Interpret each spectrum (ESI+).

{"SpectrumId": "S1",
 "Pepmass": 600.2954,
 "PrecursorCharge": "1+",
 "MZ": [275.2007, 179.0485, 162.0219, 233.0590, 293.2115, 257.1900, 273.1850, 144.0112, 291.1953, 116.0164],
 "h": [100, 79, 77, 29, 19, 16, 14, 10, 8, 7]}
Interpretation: Likely formula C28H45N3O9S ([M+H]+, ion C28H46N3O9S+). (p = 0.77). RT 11.1 min.
Peak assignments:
116.0164 = C4H6NOS+
144.0112 = C5H6NO2S+
162.0219 = C5H8NO3S+
257.1900 = C18H25O+
291.1953 = C18H27O3+

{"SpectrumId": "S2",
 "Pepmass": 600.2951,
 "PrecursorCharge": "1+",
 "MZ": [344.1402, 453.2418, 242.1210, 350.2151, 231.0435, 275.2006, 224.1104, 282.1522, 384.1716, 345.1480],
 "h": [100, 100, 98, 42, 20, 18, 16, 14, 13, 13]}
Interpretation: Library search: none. No confident formula. RT 11.4 min.

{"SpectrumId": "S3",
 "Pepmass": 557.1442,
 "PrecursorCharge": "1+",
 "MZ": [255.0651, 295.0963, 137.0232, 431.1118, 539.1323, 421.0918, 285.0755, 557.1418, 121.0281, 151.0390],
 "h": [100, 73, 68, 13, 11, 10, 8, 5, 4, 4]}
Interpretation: Likely formula C31H24O10 ([M+H]+, ion C31H25O10+). (p = 0.76). RT 11.5 min.
Peak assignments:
121.0281 = C7H5O2+
137.0232 = C7H5O3+
255.0651 = C15H11O4+
285.0755 = C16H13O5+
295.0963 = C18H15O4+
431.1118 = C25H19O7+
539.1323 = C31H23O9+
557.1418 = C31H25O10+ (precursor)

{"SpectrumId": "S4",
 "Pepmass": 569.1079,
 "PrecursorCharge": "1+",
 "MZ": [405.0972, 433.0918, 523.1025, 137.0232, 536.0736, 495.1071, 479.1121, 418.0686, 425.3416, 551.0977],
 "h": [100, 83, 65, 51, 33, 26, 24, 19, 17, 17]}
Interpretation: Likely formula C31H20O11 ([M+H]+, ion C31H21O11+). RT 11.6 min.

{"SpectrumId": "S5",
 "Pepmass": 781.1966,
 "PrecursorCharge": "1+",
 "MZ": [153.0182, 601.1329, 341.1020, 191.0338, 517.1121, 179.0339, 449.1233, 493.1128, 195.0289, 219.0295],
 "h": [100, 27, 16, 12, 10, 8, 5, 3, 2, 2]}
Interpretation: Tentative composition C38H37O18+. (p = 0.69). RT 11.3 min.
Peak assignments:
153.0182 = C7H5O4+
179.0339 = C9H7O4+
191.0338 = C10H7O4+
517.1121 = C28H21O10+
601.1329 = C32H25O12+

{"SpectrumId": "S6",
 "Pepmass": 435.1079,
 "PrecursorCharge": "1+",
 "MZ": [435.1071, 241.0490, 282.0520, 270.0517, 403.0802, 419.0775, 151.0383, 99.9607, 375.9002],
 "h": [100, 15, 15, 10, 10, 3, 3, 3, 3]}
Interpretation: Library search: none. Tentative formulas, best first: C24H19O8+ (score 0.87, explains 75%). Top candidate: [M+H]+ of C24H18O8. Assuming C24H19O8+: assigned ions: 403.0802 C23H15O7+, 241.0490 C14H9O4+, 151.0383 C8H7O3+. Losses from the precursor: CH4O to 403.0802. RT 11.3 min.

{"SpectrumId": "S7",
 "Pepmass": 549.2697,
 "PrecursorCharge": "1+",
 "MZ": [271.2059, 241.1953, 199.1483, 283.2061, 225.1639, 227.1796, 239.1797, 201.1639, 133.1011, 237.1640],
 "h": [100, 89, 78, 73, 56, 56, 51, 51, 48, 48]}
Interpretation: Composition C29H41O10+; not identified further. (p = 0.97). RT 11.4 min.
Peak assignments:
133.1011 = C10H13+
199.1483 = C15H19+
201.1639 = C15H21+
225.1639 = C17H21+
227.1796 = C17H23+

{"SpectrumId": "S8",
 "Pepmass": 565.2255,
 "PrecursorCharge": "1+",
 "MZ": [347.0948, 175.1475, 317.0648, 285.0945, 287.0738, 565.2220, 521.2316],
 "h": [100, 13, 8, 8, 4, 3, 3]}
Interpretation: Likely formula C26H38O12 ([M+Na]+, ion C26H38NaO12+). RT 11.5 min.

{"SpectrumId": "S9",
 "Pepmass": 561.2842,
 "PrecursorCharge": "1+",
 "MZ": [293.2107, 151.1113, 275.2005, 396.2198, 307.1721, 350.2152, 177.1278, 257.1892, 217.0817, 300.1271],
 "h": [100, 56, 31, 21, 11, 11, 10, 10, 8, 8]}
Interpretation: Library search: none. No confident formula. By mass alone: 151.1113 C10H15O+. RT 10.9 min.

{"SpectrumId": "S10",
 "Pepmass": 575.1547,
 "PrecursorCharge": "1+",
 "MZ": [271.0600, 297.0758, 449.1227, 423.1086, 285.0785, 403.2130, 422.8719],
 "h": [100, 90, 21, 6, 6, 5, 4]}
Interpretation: Likely formula C31H26O11 ([M+H]+, ion C31H27O11+). (p = 0.82). RT 11.4 min.
Peak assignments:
271.0600 = C15H11O5+
449.1227 = C25H21O8+

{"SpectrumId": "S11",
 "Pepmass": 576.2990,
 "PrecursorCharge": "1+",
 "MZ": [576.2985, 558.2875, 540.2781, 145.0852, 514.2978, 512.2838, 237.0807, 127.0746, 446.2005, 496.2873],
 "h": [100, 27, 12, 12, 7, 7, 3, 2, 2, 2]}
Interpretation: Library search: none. No confident formula. By mass alone: 145.0852 C7H13O3+, 127.0746 C7H11O2+. RT 11.3 min.

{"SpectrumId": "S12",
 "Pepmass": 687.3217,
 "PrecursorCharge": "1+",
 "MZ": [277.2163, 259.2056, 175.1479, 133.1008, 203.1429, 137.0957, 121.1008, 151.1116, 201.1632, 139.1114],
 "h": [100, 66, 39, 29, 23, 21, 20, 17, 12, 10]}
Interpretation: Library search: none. No confident formula. By mass alone: 151.1116 C10H15O+, 139.1114 C9H15O+, 137.0957 C9H13O+, 133.1008 C10H13+, 121.1008 C9H13+. RT 11.5 min.

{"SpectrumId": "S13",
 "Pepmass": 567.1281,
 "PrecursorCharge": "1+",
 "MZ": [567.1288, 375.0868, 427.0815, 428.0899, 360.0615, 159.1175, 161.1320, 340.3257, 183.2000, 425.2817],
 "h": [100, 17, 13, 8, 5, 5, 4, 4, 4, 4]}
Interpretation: Tentative composition C32H23O10+. This scan alone may not settle the call. RT 11.5 min.

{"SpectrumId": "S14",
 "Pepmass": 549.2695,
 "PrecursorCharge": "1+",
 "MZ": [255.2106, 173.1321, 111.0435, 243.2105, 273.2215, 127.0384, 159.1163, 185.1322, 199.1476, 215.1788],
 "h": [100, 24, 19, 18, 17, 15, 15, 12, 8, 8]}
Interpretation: Tentative composition C29H41O10+. (p = 0.80). RT 10.8 min.
Peak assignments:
111.0435 = C6H7O2+
127.0384 = C6H7O3+
159.1163 = C12H15+
173.1321 = C13H17+
185.1322 = C14H17+
199.1476 = C15H19+
215.1788 = C16H23+
243.2105 = C18H27+
255.2106 = C19H27+

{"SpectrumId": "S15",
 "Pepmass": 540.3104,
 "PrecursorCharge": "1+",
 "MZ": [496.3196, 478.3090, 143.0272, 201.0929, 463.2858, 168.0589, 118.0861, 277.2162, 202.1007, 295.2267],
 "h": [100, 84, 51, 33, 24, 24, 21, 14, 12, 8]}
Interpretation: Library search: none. No confident formula. Losses from the precursor: CO2 to 496.3196. By mass alone: 118.0861 C5H12NO2+. RT 11.5 min.

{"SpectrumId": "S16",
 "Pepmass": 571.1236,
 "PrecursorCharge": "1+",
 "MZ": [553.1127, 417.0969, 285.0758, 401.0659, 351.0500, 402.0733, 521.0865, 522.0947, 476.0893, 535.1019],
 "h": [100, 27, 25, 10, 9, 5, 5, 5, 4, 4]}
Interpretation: Likely formula C31H22O11 ([M+H]+, ion C31H23O11+). RT 10.8 min.

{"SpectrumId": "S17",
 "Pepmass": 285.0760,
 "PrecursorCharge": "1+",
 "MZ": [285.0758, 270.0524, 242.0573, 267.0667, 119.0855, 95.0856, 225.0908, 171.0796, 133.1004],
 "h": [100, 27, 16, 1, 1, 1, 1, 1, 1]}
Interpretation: Composition C16H13O5+; not identified further. RT 11.0 min.

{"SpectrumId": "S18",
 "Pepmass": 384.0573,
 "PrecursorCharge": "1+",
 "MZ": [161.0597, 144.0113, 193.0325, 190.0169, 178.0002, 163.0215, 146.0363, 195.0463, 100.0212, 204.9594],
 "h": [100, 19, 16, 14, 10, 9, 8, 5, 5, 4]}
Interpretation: Tentative composition C16H18NO6S2+. (p = 0.66). RT 11.4 min.
Peak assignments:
100.0212 = C4H6NS+
144.0113 = C5H6NO2S+
161.0597 = C10H9O2+
163.0215 = C9H7OS+
190.0169 = C6H8NO4S+
195.0463 = C10H11O2S+

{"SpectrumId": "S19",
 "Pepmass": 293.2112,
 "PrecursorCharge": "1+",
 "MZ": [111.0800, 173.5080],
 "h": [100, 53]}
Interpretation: Tentative composition C18H29O3+. This scan alone may not settle the call. (p = 0.90). RT 11.3 min.
Peak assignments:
111.0800 = C7H11O+

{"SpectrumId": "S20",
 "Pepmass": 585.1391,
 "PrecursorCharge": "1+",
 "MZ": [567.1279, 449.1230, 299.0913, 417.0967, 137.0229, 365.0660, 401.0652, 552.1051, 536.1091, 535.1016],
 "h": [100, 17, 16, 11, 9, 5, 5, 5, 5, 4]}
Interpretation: Tentative composition C32H25O11+. (p = 0.68). RT 11.4 min.
Peak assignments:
137.0229 = C7H5O3+
299.0913 = C17H15O5+
401.0652 = C23H13O7+
417.0967 = C24H17O7+
535.1016 = C31H19O9+
567.1279 = C32H23O10+

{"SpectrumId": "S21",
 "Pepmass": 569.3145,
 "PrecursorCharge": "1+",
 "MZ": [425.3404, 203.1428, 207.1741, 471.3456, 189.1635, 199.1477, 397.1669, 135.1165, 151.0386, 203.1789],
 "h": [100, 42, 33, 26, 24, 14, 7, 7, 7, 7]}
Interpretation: Likely formula C30H48O8S ([M+H]+, ion C30H49O8S+). (p = 0.88). RT 11.6 min.
Peak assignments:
135.1165 = C10H15+
151.0386 = C8H7O3+
189.1635 = C14H21+
199.1477 = C15H19+
203.1428 = C14H19O+
203.1789 = C15H23+
207.1741 = C14H23O+
397.1669 = C20H29O6S+
425.3404 = C29H45O2+
471.3456 = C30H47O4+

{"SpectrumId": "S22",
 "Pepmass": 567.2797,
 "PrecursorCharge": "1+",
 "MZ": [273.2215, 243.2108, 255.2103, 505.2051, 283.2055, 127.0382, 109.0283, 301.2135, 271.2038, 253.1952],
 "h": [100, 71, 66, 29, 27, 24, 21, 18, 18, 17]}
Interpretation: Likely formula C29H42O11 ([M+H]+, ion C29H43O11+). (p = 0.81). RT 10.8 min.
Peak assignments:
109.0283 = C6H5O2+
127.0382 = C6H7O3+
243.2108 = C18H27+
253.1952 = C19H25+
255.2103 = C19H27+
271.2038 = C19H27O+
283.2055 = C20H27O+
505.2051 = C26H33O10+

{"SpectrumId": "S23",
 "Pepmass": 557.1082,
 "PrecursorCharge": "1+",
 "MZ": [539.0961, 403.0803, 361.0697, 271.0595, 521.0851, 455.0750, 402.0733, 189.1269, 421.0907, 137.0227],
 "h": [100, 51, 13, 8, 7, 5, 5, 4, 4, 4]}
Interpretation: Likely formula C30H20O11 ([M+H]+, ion C30H21O11+). (p = 0.73). RT 10.9 min.
Peak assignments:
271.0595 = C15H11O5+
361.0697 = C21H13O6+
403.0803 = C23H15O7+
421.0907 = C23H17O8+
455.0750 = C26H15O8+
521.0851 = C30H17O9+
539.0961 = C30H19O10+

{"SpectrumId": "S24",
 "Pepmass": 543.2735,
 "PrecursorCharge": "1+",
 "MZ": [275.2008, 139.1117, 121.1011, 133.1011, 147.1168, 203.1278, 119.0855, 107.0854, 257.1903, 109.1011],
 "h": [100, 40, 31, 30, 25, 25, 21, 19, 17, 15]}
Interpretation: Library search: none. No confident formula. By mass alone: 139.1117 C9H15O+, 133.1011 C10H13+, 121.1011 C9H13+, 119.0855 C9H11+, 109.1011 C8H13+, 107.0854 C8H11+. RT 11.5 min.

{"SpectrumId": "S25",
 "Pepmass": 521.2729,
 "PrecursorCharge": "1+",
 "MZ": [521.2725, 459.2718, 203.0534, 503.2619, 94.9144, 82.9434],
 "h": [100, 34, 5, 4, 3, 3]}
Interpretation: Tentative composition C26H42NaO9+. This scan alone may not settle the call. RT 11.0 min.

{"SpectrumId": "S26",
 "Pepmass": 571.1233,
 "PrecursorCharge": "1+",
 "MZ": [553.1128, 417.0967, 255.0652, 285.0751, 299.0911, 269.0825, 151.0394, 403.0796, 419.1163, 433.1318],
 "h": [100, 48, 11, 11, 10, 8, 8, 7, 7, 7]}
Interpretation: Tentative composition C31H23O11+. This scan alone may not settle the call. RT 11.4 min.

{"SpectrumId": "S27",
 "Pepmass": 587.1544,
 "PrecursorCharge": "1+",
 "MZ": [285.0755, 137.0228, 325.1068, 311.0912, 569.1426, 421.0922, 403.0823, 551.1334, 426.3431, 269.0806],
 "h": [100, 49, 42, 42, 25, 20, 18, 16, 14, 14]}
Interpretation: Tentative composition C32H27O11+. This ion alone may not settle the call. (p = 0.60). RT 11.6 min.
Peak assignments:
137.0228 = C7H5O3+
269.0806 = C16H13O4+
285.0755 = C16H13O5+
311.0912 = C18H15O5+
325.1068 = C19H17O5+
551.1334 = C32H23O9+
569.1426 = C32H25O10+

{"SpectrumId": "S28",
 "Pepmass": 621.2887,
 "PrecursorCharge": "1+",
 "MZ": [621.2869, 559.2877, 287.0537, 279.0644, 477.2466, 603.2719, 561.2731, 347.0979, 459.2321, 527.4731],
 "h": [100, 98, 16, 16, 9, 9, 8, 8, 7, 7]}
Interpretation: Tentative composition C30H46NaO12+. RT 10.8 min.

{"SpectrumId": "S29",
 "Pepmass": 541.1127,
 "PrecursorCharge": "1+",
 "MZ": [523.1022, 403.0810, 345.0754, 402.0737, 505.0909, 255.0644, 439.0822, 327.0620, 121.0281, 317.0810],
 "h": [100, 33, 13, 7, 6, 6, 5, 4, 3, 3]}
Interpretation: Likely formula C30H20O10 ([M+H]+, ion C30H21O10+). RT 11.3 min.

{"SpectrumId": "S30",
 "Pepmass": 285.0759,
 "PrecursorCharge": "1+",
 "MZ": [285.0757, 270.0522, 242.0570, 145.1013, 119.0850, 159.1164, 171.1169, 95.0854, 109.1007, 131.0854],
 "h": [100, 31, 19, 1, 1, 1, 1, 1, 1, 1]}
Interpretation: [M+H]+ of C16H12O5; a weak lead is Acacetin, COc1ccc(-c2cc(=O)c3c(O)cc(O)cc3o2)cc1 or something close to it. (p = 0.52). RT 11.6 min.
Candidates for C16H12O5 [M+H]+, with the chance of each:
Acacetin, COc1ccc(-c2cc(=O)c3c(O)cc(O)cc3o2)cc1 10%
Genkwanin, COc1cc(O)c2c(=O)cc(-c3ccc(O)cc3)oc2c1 8%
not listed 82%
Peak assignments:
242.0570 = C14H10O4+•
270.0522 = C15H10O5+•
285.0757 = C16H13O5+ (precursor)

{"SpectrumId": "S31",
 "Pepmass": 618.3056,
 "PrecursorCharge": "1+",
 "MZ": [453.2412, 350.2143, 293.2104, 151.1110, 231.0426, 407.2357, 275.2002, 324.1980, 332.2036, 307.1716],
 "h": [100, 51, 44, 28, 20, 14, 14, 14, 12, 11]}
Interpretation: Likely formula C28H47N3O10S ([M+H]+, ion C28H48N3O10S+). (p = 0.75). RT 10.8 min.
Peak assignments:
151.1110 = C10H15O+
275.2002 = C18H27O2+
293.2104 = C18H29O3+
307.1716 = C18H27O2S+
324.1980 = C18H30NO2S+
332.2036 = C20H30NOS+
350.2143 = C20H32NO2S+
407.2357 = C22H35N2O3S+
453.2412 = C23H37N2O5S+

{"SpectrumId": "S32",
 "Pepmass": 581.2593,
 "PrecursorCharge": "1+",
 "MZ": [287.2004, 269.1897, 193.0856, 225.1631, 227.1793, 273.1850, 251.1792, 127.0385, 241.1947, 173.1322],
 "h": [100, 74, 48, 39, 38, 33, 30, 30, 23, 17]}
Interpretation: Tentative composition C29H41O12+. (p = 0.81). RT 11.1 min.
Peak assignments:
127.0385 = C6H7O3+
173.1322 = C13H17+
193.0856 = C11H13O3+
225.1631 = C17H21+
227.1793 = C17H23+
241.1947 = C18H25+
251.1792 = C19H23+
269.1897 = C19H25O+
287.2004 = C19H27O2+

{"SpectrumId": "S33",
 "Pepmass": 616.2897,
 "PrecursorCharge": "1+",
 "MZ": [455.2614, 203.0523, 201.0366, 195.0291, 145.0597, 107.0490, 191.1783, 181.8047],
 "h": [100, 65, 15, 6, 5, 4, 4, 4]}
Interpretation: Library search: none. No confident formula. RT 11.0 min.

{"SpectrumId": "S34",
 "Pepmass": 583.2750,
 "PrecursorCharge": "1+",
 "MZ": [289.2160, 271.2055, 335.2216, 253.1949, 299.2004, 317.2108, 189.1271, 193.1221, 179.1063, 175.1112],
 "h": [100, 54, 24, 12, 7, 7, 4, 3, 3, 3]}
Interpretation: Likely formula C29H42O12 ([M+H]+, ion C29H43O12+). (p = 0.86). RT 10.9 min.
Peak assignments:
189.1271 = C13H17O+
253.1949 = C19H25+
271.2055 = C19H27O+
289.2160 = C19H29O2+
299.2004 = C20H27O2+
317.2108 = C20H29O3+

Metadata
Organism: Sorghum bicolor
Instrument: Orbitrap Fusion
Preparation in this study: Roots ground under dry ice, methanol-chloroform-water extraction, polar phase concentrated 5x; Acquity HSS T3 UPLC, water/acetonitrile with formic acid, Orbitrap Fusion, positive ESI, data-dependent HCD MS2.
This injection: strain: accession PI29; material: root; method: HSS T3 reversed-phase LC, positive ESI, Orbitrap Fusion
Study: Sorghum Root Metabolomics
